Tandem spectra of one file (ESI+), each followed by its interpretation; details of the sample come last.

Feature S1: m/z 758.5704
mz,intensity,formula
184.074,100,C5H15NO4P+
758.565,14,C42H81NO8P+ precursor
185.077,13,
359.289,8,
120.887,8,
200.123,7,
189.167,7,
181.951,7,
86.103,7,
576.560,7,
420.314,7,
599.280,7,
101.075,7,
370.346,6,C26H44N+
699.499,6,C39H72O8P+
88.047,6,
284.813,6,
176.134,6,
97.075,6,
125.000,6,C2H6O4P+
371.245,6,
548.319,6,
162.011,6,
549.488,6,C35H65O4+
183.951,6,
460.164,6,
661.631,6,
755.485,6,
Annotation: C42H81NO8P+; most likely C42H80NO8P as [M+H]+. No structure assigned. (p = 0.81). RT = 9.7 min

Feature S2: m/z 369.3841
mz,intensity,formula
324.326,100,C21H42NO+
325.330,24,
171.893,11,
95.083,10,
369.380,10,C23H49N2O+ precursor
109.103,10,
111.120,10,
107.084,9,
191.000,9,
313.216,9,
336.224,9,
137.126,8,
183.187,8,
150.065,8,
267.283,7,
367.225,7,
327.292,7,
207.103,6,
275.110,6,
189.002,6,
330.309,5,
Annotation: C23H49N2O+; most likely C23H48N2O as [M+H]+. No structure assigned. (p = 0.81). RT = 8.4 min.
Possible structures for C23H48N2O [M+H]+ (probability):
Stearamidopropyl dimethylamine, CCCCCCCCCCCCCCCCCC(=O)NCCCN(C)C, p=0.39
N-[3-(dimethylamino)propyl]-16-methylheptadecanamide, CC(C)CCCCCCCCCCCCCCC(=O)NCCCN(C)C, p=0.17
N-[1-(dimethylamino)propan-2-yl]octadecanamide, CCCCCCCCCCCCCCCCCC(=O)NC(C)CN(C)C, p=0.06
something else, p=0.38

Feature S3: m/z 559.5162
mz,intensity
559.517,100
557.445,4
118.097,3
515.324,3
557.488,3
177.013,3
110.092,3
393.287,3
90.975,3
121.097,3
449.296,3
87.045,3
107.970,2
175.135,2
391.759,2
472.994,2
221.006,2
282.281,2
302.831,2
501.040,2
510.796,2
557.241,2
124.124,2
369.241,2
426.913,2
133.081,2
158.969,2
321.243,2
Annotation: Ion formula probably C34H68N2NaO2+. This ion alone may not settle the call. RT = 10.7 min

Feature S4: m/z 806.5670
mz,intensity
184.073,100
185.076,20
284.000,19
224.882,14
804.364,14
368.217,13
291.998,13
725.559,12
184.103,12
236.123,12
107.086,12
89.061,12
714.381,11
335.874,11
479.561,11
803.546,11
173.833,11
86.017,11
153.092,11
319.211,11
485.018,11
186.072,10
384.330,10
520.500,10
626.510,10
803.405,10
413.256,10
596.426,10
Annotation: Probably PC 38:6, C46H80NO8P, as [M+H]+. RT = 8.7 min

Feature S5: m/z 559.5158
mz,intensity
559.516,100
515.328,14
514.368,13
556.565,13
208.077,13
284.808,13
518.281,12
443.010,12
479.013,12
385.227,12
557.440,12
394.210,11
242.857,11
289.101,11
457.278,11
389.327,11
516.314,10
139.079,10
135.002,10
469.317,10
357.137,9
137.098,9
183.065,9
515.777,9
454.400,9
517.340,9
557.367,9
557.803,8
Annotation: Ion formula probably C34H68N2NaO2+. This ion alone may not settle the call. RT = 10.6 min

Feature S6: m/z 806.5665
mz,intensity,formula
184.074,100,C5H15NO4P+
802.601,12,
183.094,12,
391.892,12,
185.068,10,
639.478,10,
216.180,10,
281.260,10,
206.134,9,
146.983,9,C4H4O4P+
297.263,9,
184.113,9,C13H14N+
235.208,9,
390.241,8,
520.505,8,
493.367,8,
784.614,8,
285.003,8,
521.508,8,C38H65+
503.588,7,
194.965,7,
284.001,7,
333.220,7,
473.292,7,
148.077,7,
267.995,7,
307.221,7,
550.541,7,
Annotation: C46H81NO8P+; most likely C46H80NO8P as [M+H]+. No structure assigned. (p = 0.76). RT = 9.3 min

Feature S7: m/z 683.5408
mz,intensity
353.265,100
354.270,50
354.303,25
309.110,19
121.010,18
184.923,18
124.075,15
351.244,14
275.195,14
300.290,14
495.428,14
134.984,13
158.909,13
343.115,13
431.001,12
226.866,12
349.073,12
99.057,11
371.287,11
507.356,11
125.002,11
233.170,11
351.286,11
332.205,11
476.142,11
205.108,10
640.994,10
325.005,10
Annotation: Ion formula probably C38H76NaO8+. A better scan would help confirm this. Some main peaks are unassigned, so the spectrum may be mixed. RT = 8.5 min

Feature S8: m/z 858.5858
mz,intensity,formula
184.072,100,C5H15NO4P+
858.577,21,C46H85NO11P+ precursor
314.858,17,
430.716,16,
184.097,15,C9H14NO3+
840.582,14,
696.992,14,
341.302,13,
856.433,13,
392.857,13,
386.750,13,
553.170,13,
786.006,13,
224.030,12,C10H8O6+•
284.804,12,
320.021,12,
309.205,11,C18H29O4+
345.287,11,
239.031,11,C7H12O7P+
460.727,11,
535.410,11,C29H60O6P+
608.384,11,C34H57O7P+•
185.072,11,
215.164,11,C12H23O3+
344.770,11,
839.582,11,
314.830,11,
576.378,11,
Annotation: C46H85NO11P+; most likely C46H84NO11P as [M+H]+. No structure assigned. Likely class: Glycerophospholipids. (p = 0.71). RT = 9.4 min

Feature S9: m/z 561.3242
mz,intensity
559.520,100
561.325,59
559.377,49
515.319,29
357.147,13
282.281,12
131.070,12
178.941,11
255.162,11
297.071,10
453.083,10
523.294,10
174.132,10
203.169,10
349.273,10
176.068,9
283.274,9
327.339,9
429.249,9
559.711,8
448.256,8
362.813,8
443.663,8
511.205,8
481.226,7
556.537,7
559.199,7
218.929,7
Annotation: Neutral losses: CH2O2 to 515.319. Low-mass fragments fit 131.070 C6H11O3+. Formula: undetermined. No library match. RT = 11.2 min

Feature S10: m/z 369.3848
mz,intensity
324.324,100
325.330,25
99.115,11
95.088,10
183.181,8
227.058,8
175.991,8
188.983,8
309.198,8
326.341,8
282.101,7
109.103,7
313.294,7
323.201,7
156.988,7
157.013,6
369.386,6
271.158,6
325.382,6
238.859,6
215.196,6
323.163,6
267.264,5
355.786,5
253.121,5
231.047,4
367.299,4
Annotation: Ion formula probably C23H49N2O+. A better scan would help confirm this. RT = 7.9 min

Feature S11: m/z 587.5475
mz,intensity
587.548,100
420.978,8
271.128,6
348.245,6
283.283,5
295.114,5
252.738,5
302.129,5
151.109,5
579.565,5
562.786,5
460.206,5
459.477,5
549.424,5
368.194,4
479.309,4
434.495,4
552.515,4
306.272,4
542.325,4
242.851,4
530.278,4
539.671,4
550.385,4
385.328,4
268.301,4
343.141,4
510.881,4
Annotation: The ion is C36H72N2NaO2+. This ion alone may not settle the call. RT = 10.7 min

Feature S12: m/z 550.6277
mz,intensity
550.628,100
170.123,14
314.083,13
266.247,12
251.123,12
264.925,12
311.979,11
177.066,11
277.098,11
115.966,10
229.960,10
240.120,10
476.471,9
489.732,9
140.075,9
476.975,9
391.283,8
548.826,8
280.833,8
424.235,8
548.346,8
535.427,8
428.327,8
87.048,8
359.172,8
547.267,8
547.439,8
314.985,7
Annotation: Ion formula probably C38H80N+. A better scan would help confirm this. RT = 10.8 min

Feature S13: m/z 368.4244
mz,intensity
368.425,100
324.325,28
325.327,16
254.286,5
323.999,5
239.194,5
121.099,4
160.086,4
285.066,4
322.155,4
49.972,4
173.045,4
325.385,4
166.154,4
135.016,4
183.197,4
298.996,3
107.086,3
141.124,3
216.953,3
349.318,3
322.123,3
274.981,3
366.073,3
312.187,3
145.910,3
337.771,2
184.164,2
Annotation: Ion formula probably C25H54N+. RT = 12.6 min

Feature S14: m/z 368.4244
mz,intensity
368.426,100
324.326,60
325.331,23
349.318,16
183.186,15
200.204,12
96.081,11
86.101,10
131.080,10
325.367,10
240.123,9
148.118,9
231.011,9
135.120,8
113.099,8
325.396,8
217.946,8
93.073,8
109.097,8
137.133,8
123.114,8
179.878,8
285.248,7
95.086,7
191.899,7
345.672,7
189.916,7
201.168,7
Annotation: Ion formula probably C25H54N+. Some main peaks are unassigned, so the spectrum may be mixed. RT = 10.5 min

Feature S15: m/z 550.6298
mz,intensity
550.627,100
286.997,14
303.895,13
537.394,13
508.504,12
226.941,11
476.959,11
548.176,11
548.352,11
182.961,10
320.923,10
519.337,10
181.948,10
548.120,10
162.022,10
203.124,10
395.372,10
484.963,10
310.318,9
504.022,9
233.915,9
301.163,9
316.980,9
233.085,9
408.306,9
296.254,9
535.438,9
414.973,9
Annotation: Ion formula probably C38H80N+. A better scan would help confirm this. Some main peaks are unassigned, so the spectrum may be mixed. RT = 12.4 min

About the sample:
Source: Mus musculus
Acquired on: maXis
Preparation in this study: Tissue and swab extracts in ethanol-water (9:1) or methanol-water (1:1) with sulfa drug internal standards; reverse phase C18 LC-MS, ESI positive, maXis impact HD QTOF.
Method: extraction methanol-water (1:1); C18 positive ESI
Sex: female
Extract: methanol-water (1:1)
Genotype: specific pathogen free
Health: healthy
Title: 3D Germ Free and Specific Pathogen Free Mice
